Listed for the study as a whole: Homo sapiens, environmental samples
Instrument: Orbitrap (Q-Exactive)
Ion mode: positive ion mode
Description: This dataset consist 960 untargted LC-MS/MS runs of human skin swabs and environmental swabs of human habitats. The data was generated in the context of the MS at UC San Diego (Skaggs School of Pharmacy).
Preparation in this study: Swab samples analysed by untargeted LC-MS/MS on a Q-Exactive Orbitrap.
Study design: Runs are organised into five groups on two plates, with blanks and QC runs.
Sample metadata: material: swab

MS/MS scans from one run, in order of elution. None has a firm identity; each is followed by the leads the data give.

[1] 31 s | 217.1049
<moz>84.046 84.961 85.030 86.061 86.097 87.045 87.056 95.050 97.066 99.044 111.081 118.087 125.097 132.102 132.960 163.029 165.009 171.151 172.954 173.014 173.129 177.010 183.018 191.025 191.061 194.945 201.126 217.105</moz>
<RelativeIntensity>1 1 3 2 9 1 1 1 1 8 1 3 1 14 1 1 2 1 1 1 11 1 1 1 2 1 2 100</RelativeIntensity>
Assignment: By mass alone: 86.097 C5H12N+. Commonly read as 86.097 (leucine or isoleucine immonium), though other structures fit. Formula: undetermined. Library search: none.

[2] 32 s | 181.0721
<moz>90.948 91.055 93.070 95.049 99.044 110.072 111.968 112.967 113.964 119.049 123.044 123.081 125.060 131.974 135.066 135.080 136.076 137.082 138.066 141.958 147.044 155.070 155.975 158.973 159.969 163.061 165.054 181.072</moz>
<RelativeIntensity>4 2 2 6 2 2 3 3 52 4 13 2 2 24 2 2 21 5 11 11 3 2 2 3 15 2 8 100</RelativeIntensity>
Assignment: Ion formula probably C7H9N4O2+.

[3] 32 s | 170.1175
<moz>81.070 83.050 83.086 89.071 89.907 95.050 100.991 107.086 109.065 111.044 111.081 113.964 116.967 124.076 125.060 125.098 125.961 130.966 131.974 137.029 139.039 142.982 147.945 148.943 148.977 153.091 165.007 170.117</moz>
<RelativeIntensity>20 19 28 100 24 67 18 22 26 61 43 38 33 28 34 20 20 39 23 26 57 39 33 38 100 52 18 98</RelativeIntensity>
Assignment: Composition C9H16NO2+; not identified further. May be an in-source fragment. Some main peaks are unassigned, so the spectrum may be mixed.

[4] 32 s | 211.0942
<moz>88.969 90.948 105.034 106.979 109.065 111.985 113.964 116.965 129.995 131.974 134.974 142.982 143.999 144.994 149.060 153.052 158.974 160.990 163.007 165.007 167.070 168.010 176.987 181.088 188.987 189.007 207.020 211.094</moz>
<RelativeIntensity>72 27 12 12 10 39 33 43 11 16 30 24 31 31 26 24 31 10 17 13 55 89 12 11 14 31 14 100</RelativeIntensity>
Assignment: Ion formula probably C9H16NaO4+. A better scan would help confirm this. Some main peaks are unassigned, so the spectrum may be mixed.

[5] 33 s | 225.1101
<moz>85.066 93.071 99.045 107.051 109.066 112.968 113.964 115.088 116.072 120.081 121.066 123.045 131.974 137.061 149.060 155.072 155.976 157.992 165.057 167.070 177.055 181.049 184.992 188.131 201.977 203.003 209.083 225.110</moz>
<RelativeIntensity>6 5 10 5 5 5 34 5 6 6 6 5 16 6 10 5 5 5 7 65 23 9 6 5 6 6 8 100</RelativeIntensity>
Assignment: Ion formula probably C10H18NaO4+. A better scan would help confirm this.

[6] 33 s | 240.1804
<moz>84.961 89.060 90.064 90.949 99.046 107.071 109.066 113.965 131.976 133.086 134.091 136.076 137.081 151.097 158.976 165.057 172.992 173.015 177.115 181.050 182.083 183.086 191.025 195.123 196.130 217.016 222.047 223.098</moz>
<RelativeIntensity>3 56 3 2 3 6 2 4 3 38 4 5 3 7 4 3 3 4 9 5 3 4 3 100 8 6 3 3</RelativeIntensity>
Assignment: Likely 3,6,9,12-Tetraoxatetradecan-1-ol, CCOCCOCCOCCOCCO (C10H22O5, [M+NH4]+). Class: Organooxygen compounds. A better scan would help confirm this. Confidence 0.72.
Candidates for C10H22O5 [M+NH4]+, with the chance of each: 3,6,9,12-Tetraoxatetradecan-1-ol, CCOCCOCCOCCOCCO, p=72%; other, p=28%
Annotated peaks: 89.060 C4H9O2+; 107.071 C4H11O3+; 151.097 C6H15O4+ loss of C4H11NO; 195.123 C8H19O5+ loss of C2H7N

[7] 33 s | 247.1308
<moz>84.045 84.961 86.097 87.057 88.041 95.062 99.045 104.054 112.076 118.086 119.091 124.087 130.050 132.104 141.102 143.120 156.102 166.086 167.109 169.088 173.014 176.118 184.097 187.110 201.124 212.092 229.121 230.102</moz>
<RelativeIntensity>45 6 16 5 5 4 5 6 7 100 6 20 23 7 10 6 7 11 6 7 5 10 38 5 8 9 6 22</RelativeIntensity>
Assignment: By mass alone: 156.102 C8H14NO2+, 141.102 C7H13N2O+, 130.050 C5H8NO3+, 124.087 C6H10N3+, 118.086 C5H12NO2+, 112.076 C6H10NO+, 86.097 C5H12N+, 84.045 C4H6NO+. Commonly read as 86.097 (leucine or isoleucine immonium), 84.045 (glutamate or glutamine fragment), though other structures fit. Formula: undetermined. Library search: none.

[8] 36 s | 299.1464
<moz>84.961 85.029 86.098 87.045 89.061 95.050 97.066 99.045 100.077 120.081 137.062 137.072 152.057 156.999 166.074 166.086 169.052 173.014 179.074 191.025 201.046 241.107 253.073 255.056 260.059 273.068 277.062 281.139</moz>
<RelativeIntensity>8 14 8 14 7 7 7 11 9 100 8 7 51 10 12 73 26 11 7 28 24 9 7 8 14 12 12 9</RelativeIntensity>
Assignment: By mass alone: 120.081 C8H10N+. Commonly read as 120.081 (phenylalanine immonium), though other structures fit. Formula: undetermined. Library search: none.

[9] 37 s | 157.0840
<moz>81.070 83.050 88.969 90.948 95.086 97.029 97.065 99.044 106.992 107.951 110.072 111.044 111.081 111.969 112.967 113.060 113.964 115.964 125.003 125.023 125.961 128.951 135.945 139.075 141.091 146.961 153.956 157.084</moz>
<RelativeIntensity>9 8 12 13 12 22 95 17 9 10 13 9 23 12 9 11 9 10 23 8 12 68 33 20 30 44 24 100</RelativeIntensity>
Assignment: Ion formula probably C6H14NaO3+. The call may need more than this one scan. Some main peaks are unassigned, so the spectrum may be mixed.

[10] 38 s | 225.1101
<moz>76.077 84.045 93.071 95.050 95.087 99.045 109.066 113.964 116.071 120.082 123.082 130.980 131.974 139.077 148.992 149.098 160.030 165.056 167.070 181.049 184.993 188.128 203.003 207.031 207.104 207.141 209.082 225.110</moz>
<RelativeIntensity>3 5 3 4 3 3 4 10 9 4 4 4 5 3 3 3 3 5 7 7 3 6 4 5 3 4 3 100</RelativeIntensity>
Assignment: By mass alone: 116.071 C5H10NO2+. Formula: undetermined. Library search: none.

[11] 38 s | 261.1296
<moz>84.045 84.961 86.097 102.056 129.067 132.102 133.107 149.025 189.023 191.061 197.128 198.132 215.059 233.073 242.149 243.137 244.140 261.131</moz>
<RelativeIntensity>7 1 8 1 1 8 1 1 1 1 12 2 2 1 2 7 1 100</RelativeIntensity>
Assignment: Formula: undetermined. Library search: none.

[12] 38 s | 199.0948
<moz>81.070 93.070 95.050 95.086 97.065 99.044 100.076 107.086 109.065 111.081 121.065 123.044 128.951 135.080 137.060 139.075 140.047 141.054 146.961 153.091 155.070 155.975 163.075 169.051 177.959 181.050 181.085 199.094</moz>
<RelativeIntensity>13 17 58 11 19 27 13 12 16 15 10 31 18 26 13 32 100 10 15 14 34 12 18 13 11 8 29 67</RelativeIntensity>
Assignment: Precursor loses H2O to 181.085. By mass alone: 155.070 C8H11O3+, 135.080 C9H11O+, 123.044 C7H7O2+, 121.065 C8H9O+, 109.065 C7H9O+, 107.086 C8H11+. Formula: undetermined. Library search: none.

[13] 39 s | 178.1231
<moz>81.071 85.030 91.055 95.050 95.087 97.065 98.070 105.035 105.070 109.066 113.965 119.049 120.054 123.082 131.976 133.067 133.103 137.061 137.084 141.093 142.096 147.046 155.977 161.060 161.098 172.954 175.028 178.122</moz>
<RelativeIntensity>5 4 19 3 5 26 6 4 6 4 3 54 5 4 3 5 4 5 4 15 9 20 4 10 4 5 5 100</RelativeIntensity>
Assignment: Ion formula probably C11H16NO+. Confidence 0.81.
Annotated peaks: 81.071 C6H9+ loss of C5H7NO; 91.055 C7H7+ loss of C4H9NO; 97.065 C6H9O+ loss of C5H7N; 105.070 C8H9+ loss of C3H7NO; 119.049 C8H7O+ loss of C3H9N; 178.122 C11H16NO+ precursor

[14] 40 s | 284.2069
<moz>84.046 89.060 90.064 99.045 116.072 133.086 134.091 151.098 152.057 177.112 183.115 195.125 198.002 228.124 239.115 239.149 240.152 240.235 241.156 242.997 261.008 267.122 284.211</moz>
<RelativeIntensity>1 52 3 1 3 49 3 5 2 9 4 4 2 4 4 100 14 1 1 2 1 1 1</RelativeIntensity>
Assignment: Ion C12H30NO6+, likely [M+NH4]+ of C12H26O6; structure open. A better scan would help confirm this. Confidence 0.81.
Annotated peaks: 89.060 C4H9O2+; 133.086 C6H13O3+; 239.149 C10H23O6+ loss of C2H7N

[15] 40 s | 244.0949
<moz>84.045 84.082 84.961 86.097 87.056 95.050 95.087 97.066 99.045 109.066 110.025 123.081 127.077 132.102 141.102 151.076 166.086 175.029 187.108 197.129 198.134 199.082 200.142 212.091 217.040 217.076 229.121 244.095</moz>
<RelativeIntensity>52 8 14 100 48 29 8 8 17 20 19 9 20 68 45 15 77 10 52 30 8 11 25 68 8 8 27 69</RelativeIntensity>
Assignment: By mass alone: 151.076 C9H11O2+, 141.102 C7H13N2O+, 132.102 C6H14NO2+, 95.050 C6H7O+, 87.056 C3H7N2O+, 86.097 C5H12N+, 84.045 C4H6NO+. Commonly read as 86.097 (leucine or isoleucine immonium), 84.045 (glutamate or glutamine fragment), though other structures fit. Formula: undetermined. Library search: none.

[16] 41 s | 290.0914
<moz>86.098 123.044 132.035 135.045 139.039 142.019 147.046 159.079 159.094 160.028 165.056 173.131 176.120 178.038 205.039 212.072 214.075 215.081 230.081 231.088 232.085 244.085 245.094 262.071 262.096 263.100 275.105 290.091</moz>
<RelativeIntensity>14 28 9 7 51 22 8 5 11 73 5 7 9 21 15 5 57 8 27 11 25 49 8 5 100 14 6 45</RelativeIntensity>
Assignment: Reads as metal adduct ion. Confidence 0.57.

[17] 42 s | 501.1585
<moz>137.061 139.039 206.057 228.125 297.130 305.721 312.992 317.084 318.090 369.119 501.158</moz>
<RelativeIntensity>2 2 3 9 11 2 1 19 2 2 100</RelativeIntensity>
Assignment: Ion C20H30NaO13+, likely [M+Na]+ of C20H30O13; structure open. Confidence 0.81.
Annotated peaks: 139.039 C7H7O3+; 206.057 C11H10O4+•; 297.130 C13H22NaO6+; 317.084 C11H18NaO9+; 369.119 C17H21O9+; 501.158 C20H30NaO13+ precursor

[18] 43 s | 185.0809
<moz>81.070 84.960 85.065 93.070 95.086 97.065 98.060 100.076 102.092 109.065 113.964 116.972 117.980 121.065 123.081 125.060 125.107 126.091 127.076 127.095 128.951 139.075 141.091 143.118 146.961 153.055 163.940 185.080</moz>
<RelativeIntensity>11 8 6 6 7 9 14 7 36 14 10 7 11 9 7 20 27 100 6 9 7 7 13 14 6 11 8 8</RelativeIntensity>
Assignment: Ion C9H13O4+, likely [M+H]+ of C9H12O4; structure open. Some main peaks are unassigned, so the spectrum may be mixed.

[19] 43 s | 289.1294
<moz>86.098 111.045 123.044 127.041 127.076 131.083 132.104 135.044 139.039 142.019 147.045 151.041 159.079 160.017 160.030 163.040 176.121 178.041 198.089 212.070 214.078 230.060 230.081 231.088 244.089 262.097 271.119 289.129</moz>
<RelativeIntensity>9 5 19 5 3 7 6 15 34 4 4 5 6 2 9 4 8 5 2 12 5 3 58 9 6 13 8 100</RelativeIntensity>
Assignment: Ion C14H17N4O3+, likely [M+H]+ of C14H16N4O3; structure open. Confidence 0.75.
Annotated peaks: 123.044 C7H7O2+; 127.076 C7H11O2+; 135.044 C8H7O2+; 139.039 C7H7O3+; 176.121 C12H16O+•; 212.070 C13H10NO2+ loss of CH7N3O; 230.081 C13H12NO3+ loss of CH5N3; 231.088 C11H11N4O2+ loss of C3H6O; 271.119 C14H15N4O2+ loss of H2O; 289.129 C14H17N4O3+ precursor
